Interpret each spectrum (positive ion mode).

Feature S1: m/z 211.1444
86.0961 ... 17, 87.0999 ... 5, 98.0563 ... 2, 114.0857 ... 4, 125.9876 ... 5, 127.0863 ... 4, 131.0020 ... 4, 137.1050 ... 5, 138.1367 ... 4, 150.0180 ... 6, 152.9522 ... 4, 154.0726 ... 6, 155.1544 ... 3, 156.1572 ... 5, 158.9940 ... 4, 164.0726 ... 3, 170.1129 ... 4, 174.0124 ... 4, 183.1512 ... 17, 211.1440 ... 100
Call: C11H19N2O2+; most likely C11H18N2O2 as [M+H]+. No structure assigned. It comes off at 5.7 min.

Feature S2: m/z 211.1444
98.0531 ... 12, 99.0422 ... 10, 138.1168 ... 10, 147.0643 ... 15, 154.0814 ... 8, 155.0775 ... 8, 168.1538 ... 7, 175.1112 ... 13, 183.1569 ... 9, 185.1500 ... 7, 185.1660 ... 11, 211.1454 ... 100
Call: Composition C11H19N2O2+; not identified further. This scan alone may not settle the call. It comes off at 5.8 min.

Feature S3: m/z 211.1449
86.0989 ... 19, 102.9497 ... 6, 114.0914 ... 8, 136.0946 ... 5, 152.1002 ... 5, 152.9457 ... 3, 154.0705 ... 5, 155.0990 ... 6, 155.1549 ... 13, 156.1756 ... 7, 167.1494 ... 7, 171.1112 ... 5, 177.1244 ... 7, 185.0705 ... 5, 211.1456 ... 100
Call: Composition C11H19N2O2+; not identified further. This scan alone may not settle the call. It comes off at 5.7 min.

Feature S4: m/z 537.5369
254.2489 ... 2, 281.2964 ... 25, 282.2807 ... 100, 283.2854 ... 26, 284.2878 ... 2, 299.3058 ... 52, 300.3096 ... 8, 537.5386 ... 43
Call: [M+H]+ of C34H68N2O2; a weak lead is N-[2-(hexadecanoylamino)ethyl]hexadecanamide, CCCCCCCCCCCCCCCC(=O)NCCNC(=O)CCCCCCCCCCCCCCC or something close to it. Likely class: Fatty Acyls. It comes off at 7.5 min.
Annotated peaks: 281.2964 C18H37N2+; 282.2807 C18H36NO+; 299.3058 C18H39N2O+; 537.5386 C34H69N2O2+ precursor
Structure candidates for C34H68N2O2 [M+H]+, most likely first: N-[2-(hexadecanoylamino)ethyl]hexadecanamide, CCCCCCCCCCCCCCCC(=O)NCCNC(=O)CCCCCCCCCCCCCCC (0.67); none of these (0.33)

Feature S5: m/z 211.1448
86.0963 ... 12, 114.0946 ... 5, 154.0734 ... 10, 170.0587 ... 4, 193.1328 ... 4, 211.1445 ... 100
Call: C11H19N2O2+; most likely C11H18N2O2 as [M+H]+. No structure assigned. It comes off at 5.7 min.
Annotated peaks: 86.0963 C5H12N+; 154.0734 C7H10N2O2+•; 193.1328 C11H17N2O+; 211.1445 C11H19N2O2+ precursor
Structure candidates for C11H18N2O2 [M+H]+, most likely first: Cyclo(proline-leucine), CC(C)CC1NC(=O)C2CCCN2C1=O (0.07); CCCCC1NC(=O)C2CCCN2C1=O (0.04); none of these (0.89)

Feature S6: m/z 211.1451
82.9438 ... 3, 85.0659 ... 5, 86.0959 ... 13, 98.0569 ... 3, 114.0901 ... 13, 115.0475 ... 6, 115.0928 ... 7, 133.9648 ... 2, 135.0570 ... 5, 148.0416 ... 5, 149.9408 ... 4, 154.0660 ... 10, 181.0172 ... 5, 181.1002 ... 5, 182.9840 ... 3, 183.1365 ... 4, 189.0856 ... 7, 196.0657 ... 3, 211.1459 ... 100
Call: By mass alone: 86.0959 C5H12N+, 85.0659 C5H9O+. Possible markers: 86.0959 (leucine or isoleucine immonium). It comes off at 6.4 min.

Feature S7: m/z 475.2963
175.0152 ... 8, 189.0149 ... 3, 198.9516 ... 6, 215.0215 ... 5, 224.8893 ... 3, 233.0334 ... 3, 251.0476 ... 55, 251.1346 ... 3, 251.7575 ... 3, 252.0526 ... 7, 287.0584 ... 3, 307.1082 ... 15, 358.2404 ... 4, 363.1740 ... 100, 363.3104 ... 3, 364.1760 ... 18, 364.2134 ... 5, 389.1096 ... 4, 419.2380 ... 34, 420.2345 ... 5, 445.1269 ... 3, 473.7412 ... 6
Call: C28H44O4P+; most likely C28H43O4P as [M+H]+. No structure assigned. Likely class: Organic phosphoric acids and derivatives. It comes off at 6.4 min.
Annotated peaks: 175.0152 C6H8O4P+; 307.1082 C16H20O4P+; 363.1740 C20H28O4P+
Structure candidates for C28H43O4P [M+H]+, most likely first: bis(2,4-ditert-butylphenyl) hydrogen phosphate, CC(C)(C)c1ccc(OP(=O)(O)Oc2ccc(C(C)(C)C)cc2C(C)(C)C)c(C(C)(C)C)c1 (0.30); bis(2,6-ditert-butylphenyl) hydrogen phosphate, CC(C)(C)c1cccc(C(C)(C)C)c1OP(=O)(O)Oc1c(C(C)(C)C)cccc1C(C)(C)C (0.07); CC(C)(C)CC(C)(C)c1ccc(OP(=O)(O)Oc2ccc(C(C)(C)CC(C)(C)C)cc2)cc1 (0.04); bis(3,5-ditert-butylphenyl) hydrogen phosphate, CC(C)(C)c1cc(OP(=O)(O)Oc2cc(C(C)(C)C)cc(C(C)(C)C)c2)cc(C(C)(C)C)c1 (0.03); none of these (0.56)

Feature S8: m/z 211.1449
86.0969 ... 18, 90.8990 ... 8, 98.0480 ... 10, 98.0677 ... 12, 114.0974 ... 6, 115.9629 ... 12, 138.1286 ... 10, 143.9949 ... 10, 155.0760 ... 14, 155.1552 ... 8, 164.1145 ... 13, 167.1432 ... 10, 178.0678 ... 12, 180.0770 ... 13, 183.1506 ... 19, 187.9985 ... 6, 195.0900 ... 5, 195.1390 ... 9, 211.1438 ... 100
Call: Ion formula probably C11H19N2O2+. It comes off at 5.7 min.

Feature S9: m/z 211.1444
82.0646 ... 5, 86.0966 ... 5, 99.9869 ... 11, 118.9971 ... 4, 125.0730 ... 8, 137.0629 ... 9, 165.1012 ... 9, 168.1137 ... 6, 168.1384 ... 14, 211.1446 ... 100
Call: C11H19N2O2+; most likely C11H18N2O2 as [M+H]+. No structure assigned. It comes off at 6.1 min.
Annotated peaks: 82.0646 C5H8N+; 86.0966 C5H12N+; 165.1012 C9H13N2O+; 168.1384 C10H18NO+; 211.1446 C11H19N2O2+ precursor
Structure candidates for C11H18N2O2 [M+H]+, most likely first: 1,6-diisocyanato-2,4,4-trimethylhexane, CC(CN=C=O)CC(C)(C)CCN=C=O (0.12); none of these (0.88)

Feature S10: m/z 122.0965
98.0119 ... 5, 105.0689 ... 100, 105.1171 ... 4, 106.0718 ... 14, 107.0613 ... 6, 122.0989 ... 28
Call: Ion formula probably C8H12N+. This scan alone may not settle the call. It comes off at 5.8 min.
Annotated peaks: 105.0689 C8H9+

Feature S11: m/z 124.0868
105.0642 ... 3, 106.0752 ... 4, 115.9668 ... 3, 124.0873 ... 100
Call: C6H10N3+; most likely C6H9N3 as [M+H]+. No structure assigned. It comes off at 7.4 min.

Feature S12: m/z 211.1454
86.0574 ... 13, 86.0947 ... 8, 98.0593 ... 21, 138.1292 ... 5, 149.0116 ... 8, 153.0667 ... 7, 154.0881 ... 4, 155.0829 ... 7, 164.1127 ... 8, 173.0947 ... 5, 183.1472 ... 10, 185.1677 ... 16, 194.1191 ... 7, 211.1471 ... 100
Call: Losses from the precursor: NH3 to 194.1191, C4H8 to 155.0829. It comes off at 6.0 min.

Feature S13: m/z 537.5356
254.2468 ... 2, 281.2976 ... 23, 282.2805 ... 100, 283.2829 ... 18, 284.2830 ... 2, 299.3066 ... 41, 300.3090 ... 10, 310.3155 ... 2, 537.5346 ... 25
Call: [M+H]+ of C34H68N2O2; a weak lead is N-[2-(hexadecanoylamino)ethyl]hexadecanamide, CCCCCCCCCCCCCCCC(=O)NCCNC(=O)CCCCCCCCCCCCCCC or something close to it. Likely class: Fatty Acyls. This scan alone may not settle the call. It comes off at 7.5 min.
Annotated peaks: 282.2805 C18H36NO+; 299.3066 C18H39N2O+; 537.5346 C34H69N2O2+ precursor
Structure candidates for C34H68N2O2 [M+H]+, most likely first: N-[2-(hexadecanoylamino)ethyl]hexadecanamide, CCCCCCCCCCCCCCCC(=O)NCCNC(=O)CCCCCCCCCCCCCCC (0.63); none of these (0.37)

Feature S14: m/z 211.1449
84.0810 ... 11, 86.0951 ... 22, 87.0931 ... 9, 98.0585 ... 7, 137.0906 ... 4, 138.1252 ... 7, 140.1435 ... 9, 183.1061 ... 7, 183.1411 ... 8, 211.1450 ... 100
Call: Composition C11H19N2O2+; not identified further. This scan alone may not settle the call. It comes off at 6.0 min.

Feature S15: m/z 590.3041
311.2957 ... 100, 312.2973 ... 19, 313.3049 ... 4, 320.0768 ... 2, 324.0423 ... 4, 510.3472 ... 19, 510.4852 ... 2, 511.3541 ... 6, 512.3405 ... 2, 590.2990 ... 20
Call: Ion formula probably C25H52NO10S2+. It comes off at 6.2 min.
Annotated peaks: 311.2957 C20H39O2+; 510.3472 C25H52NO7S+; 590.2990 C25H52NO10S2+ precursor
Structure candidates for C25H52NO10S2 [M]+, most likely first: CCCCCCCCCCCCCCCCCC(=O)OCC[N+](C)(CCOS(=O)(=O)O)CCOS(=O)(=O)O (in silico) (0.16); none of these (0.84)

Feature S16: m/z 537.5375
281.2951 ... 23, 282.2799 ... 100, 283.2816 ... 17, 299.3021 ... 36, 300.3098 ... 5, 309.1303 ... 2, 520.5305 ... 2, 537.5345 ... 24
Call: [M+H]+ of C34H68N2O2; a weak lead is N-[2-(hexadecanoylamino)ethyl]hexadecanamide, CCCCCCCCCCCCCCCC(=O)NCCNC(=O)CCCCCCCCCCCCCCC or something close to it. Likely class: Fatty Acyls. This scan alone may not settle the call. It comes off at 7.5 min.
Annotated peaks: 281.2951 C18H37N2+; 282.2799 C18H36NO+; 537.5345 C34H69N2O2+ precursor
Structure candidates for C34H68N2O2 [M+H]+, most likely first: N-[2-(hexadecanoylamino)ethyl]hexadecanamide, CCCCCCCCCCCCCCCC(=O)NCCNC(=O)CCCCCCCCCCCCCCC (0.63); none of these (0.37)

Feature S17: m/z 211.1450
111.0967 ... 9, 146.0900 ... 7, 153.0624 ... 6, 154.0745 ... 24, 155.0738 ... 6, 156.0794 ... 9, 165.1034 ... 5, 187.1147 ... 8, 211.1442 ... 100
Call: C11H19N2O2+; most likely C11H18N2O2 as [M+H]+. No structure assigned. It comes off at 6.2 min.

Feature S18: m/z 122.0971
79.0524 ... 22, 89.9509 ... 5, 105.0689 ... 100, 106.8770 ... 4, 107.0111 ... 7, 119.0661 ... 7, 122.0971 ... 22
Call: Ion formula probably C8H12N+. It comes off at 5.9 min.
Annotated peaks: 105.0689 C8H9+; 122.0971 C8H12N+ precursor

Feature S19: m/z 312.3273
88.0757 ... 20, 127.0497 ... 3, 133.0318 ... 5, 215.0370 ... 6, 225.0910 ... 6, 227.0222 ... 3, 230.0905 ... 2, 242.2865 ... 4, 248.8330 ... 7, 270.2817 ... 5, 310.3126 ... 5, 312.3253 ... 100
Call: Ion formula probably C20H42NO+. It comes off at 7.3 min.

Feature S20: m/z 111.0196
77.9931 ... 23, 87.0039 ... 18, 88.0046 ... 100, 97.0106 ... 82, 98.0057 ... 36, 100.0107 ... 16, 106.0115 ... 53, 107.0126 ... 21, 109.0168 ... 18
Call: Composition C2H8O3P+; not identified further. This scan alone may not settle the call. Some main peaks are unassigned, so the spectrum may be mixed. It comes off at 5.7 min.

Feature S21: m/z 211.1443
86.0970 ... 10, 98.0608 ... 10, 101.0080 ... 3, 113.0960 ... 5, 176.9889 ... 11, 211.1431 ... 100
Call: C11H19N2O2+; most likely C11H18N2O2 as [M+H]+. No structure assigned. Likely class: Carboxylic acids and derivatives. It comes off at 5.8 min.
Annotated peaks: 86.0970 C5H12N+; 98.0608 C5H8NO+; 113.0960 C7H13O+; 211.1431 C11H19N2O2+ precursor

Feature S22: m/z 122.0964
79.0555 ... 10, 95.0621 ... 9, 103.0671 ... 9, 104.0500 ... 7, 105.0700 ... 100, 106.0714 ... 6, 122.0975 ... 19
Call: Composition C8H12N+; not identified further. Likely class: Benzene and substituted derivatives. This scan alone may not settle the call. It comes off at 6.3 min.
Annotated peaks: 105.0700 C8H9+; 122.0975 C8H12N+ precursor

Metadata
Source given for the study: Homo sapiens
Mass spectrometer: maXis
Preparation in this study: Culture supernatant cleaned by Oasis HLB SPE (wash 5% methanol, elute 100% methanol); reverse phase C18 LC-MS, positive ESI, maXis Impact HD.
Sample: medium: brain heart infusion broth; setting: anaerobic; material: culture supernatant; method: C18 reverse phase, positive ESI, maXis Impact HD; strain: Fusobacterium nucleatum CTI-02; extract: SPE, 100% methanol elution
Project: HMP cultures full set
Repository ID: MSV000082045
